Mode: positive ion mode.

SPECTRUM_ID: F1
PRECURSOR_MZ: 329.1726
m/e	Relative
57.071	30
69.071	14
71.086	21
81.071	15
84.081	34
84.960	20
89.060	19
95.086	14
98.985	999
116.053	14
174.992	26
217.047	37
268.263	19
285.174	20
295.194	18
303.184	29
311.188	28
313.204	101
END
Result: Unassigned. Retention time: 1549 s.

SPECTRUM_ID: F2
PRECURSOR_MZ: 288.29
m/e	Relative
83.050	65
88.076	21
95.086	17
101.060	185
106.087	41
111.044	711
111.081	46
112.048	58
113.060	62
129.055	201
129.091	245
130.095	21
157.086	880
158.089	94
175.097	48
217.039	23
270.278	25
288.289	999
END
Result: Small ions: 83.050 C5H7O+. Retention time: 1549 s.

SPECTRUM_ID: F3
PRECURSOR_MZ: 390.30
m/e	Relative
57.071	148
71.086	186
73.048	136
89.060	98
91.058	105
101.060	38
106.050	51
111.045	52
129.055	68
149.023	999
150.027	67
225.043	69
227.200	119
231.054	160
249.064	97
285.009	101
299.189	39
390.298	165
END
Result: Small ions: 129.055 C6H9O3+, 111.045 C6H7O2+, 106.050 C3H8NO3+, 89.060 C4H9O2+, 71.086 C5H11+, 57.071 C4H9+. Retention time: 1549 s.

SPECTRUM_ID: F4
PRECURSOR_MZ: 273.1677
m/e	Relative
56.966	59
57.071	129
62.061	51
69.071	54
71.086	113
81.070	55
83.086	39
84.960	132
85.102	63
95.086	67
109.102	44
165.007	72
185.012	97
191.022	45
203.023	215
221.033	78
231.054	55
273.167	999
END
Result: Small ions: 109.102 C8H13+, 95.086 C7H11+, 85.102 C6H13+, 83.086 C6H11+, 81.070 C6H9+, 71.086 C5H11+, 69.071 C5H9+, 62.061 C2H8NO+. Retention time: 1549 s.

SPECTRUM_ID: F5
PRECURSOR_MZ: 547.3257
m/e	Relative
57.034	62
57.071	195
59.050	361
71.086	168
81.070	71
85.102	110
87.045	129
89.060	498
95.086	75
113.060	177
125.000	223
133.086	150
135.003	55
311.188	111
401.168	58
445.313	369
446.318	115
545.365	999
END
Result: Small ions: 133.086 C6H13O3+, 113.060 C6H9O2+, 95.086 C7H11+, 89.060 C4H9O2+, 87.045 C4H7O2+, 85.102 C6H13+, 81.070 C6H9+, 71.086 C5H11+, 59.050 C3H7O+, 57.071 C4H9+, 57.034 C3H5O+. Commonly read as 89.060 (polyethylene glycol unit), though other structures fit. Retention time: 1550 s.

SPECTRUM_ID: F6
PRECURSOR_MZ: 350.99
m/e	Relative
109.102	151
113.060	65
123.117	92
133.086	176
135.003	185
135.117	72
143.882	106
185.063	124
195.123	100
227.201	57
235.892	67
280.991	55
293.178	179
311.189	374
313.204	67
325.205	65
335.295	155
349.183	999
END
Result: Small ions: 135.117 C10H15+, 133.086 C6H13O3+, 123.117 C9H15+, 113.060 C6H9O2+, 109.102 C8H13+. Commonly read as 133.086 (polyethylene glycol unit), though other structures fit. Retention time: 1550 s.

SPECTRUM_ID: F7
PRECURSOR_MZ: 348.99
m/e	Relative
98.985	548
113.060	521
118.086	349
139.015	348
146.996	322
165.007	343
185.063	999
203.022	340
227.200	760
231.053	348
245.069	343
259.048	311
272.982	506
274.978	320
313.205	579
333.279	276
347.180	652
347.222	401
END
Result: Small ions: 118.086 C5H12NO2+, 113.060 C6H9O2+. Retention time: 1550 s.

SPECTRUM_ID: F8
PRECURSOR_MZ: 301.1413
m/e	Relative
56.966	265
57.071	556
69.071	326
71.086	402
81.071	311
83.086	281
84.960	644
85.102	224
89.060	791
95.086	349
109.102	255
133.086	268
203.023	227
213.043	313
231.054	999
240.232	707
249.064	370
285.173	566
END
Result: Small ions: 133.086 C6H13O3+, 109.102 C8H13+, 95.086 C7H11+, 89.060 C4H9O2+, 85.102 C6H13+, 83.086 C6H11+, 81.071 C6H9+, 71.086 C5H11+, 69.071 C5H9+, 57.071 C4H9+. Commonly read as 133.086 (polyethylene glycol unit), 89.060 (polyethylene glycol unit), though other structures fit. Retention time: 1550 s.

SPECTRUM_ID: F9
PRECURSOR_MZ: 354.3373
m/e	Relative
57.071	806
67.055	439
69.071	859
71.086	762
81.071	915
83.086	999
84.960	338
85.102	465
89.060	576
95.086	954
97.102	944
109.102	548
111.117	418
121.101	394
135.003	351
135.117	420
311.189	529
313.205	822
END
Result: Small ions: 135.117 C10H15+, 121.101 C9H13+, 111.117 C8H15+, 109.102 C8H13+, 97.102 C7H13+, 95.086 C7H11+, 89.060 C4H9O2+, 85.102 C6H13+, 83.086 C6H11+, 81.071 C6H9+, 71.086 C5H11+, 69.071 C5H9+, 67.055 C5H7+. Commonly read as 89.060 (polyethylene glycol unit), though other structures fit. Retention time: 1551 s.

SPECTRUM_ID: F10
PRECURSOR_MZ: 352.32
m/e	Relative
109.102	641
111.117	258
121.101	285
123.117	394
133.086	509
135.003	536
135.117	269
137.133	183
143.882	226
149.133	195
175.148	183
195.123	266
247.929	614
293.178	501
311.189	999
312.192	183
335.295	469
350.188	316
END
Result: Small ions: 149.133 C11H17+, 137.133 C10H17+, 135.117 C10H15+, 133.086 C6H13O3+, 123.117 C9H15+, 121.101 C9H13+, 111.117 C8H15+, 109.102 C8H13+. Commonly read as 133.086 (polyethylene glycol unit), though other structures fit. Retention time: 1551 s.

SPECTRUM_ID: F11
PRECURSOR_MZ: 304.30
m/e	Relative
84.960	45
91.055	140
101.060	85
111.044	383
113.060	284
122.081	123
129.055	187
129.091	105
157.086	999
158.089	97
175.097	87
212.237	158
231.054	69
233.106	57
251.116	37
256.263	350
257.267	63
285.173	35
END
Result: Small ions: 101.060 C5H9O2+, 91.055 C7H7+. Retention time: 1554 s.

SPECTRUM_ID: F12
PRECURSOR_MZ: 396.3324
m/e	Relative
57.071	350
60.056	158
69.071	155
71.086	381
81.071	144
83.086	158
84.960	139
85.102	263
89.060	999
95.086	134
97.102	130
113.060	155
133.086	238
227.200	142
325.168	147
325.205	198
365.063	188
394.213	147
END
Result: Small ions: 113.060 C6H9O2+, 97.102 C7H13+, 95.086 C7H11+, 89.060 C4H9O2+, 85.102 C6H13+, 83.086 C6H11+, 81.071 C6H9+, 71.086 C5H11+, 69.071 C5H9+, 57.071 C4H9+. Commonly read as 89.060 (polyethylene glycol unit), though other structures fit. Retention time: 1555 s.

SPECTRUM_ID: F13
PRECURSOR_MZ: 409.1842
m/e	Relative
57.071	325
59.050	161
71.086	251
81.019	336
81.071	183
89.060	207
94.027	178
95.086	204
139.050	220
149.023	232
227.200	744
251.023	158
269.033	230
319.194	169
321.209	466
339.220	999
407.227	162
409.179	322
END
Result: Small ions: 139.050 C6H7N2O2+, 95.086 C7H11+, 89.060 C4H9O2+, 81.071 C6H9+, 71.086 C5H11+, 57.071 C4H9+. Commonly read as 89.060 (polyethylene glycol unit), though other structures fit. Retention time: 1555 s.

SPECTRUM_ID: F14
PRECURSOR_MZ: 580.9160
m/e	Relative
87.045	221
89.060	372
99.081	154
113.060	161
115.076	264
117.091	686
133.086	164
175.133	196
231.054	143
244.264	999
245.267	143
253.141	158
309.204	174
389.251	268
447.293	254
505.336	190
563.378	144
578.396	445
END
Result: Small ions: 133.086 C6H13O3+, 117.091 C6H13O2+, 115.076 C6H11O2+, 113.060 C6H9O2+, 99.081 C6H11O+, 89.060 C4H9O2+, 87.045 C4H7O2+. Commonly read as 133.086 (polyethylene glycol unit), 89.060 (polyethylene glycol unit), though other structures fit. Retention time: 1555 s.

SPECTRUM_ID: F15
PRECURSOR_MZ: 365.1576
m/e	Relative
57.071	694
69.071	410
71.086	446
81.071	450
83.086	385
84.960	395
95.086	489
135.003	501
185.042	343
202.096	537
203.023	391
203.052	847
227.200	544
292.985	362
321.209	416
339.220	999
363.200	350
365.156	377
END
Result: Small ions: 95.086 C7H11+, 83.086 C6H11+, 81.071 C6H9+, 71.086 C5H11+, 69.071 C5H9+, 57.071 C4H9+. Retention time: 1555 s.

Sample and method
Source: Theonella swinhoei
Acquired on: Q Exactive
Preparation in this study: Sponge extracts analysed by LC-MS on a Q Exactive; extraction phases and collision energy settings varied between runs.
Title: Theonella swinhoei (white chemotype)
Repository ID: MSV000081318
